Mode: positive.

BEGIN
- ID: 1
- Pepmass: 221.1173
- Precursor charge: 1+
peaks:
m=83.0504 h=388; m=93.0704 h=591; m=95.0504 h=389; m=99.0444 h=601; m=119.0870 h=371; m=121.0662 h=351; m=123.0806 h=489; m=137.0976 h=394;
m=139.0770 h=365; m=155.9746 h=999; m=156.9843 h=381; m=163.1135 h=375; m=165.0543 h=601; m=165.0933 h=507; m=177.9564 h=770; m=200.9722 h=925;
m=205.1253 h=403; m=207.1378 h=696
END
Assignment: Best ion formula, uncertain: C13H17O3+. Retention 6 s.

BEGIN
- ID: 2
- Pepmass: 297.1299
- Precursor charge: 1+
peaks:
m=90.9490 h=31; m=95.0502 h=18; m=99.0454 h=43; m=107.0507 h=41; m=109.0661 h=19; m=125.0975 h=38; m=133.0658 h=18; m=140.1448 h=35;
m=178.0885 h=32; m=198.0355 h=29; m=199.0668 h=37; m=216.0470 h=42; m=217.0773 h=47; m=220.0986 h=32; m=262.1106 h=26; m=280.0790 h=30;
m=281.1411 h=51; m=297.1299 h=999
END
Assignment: Formula: undetermined. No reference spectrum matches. Retention 56 s.

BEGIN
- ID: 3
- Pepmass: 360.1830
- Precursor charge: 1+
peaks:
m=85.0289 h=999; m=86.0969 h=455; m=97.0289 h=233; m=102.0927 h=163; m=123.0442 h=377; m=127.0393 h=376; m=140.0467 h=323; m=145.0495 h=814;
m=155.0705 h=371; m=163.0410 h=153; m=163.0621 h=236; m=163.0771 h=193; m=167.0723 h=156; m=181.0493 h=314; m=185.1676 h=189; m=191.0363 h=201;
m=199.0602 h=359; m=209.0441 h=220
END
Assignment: Candidate ion formulas, none certain: C17H30NO5S+, score 0.58. Top candidate: [M+H]+ of C17H29NO5S. Under C17H30NO5S+: fragments: 199.0602 C9H11O5+, 181.0493 C9H9O4+, 155.0705 C8H11O3+, 145.0495 C6H9O4+, 127.0393 C6H7O3+, 123.0442 C7H7O2+, 97.0289 C5H5O2+, 86.0969 C5H12N+, 85.0289 C4H5O2+. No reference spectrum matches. Retention 41 s.

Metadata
Listed for the study as a whole: Homo sapiens, environmental samples
Mass spectrometer: Orbitrap (Q-Exactive)
Preparation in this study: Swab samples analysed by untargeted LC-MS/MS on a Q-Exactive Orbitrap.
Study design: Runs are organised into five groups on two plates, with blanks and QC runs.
Material: swab
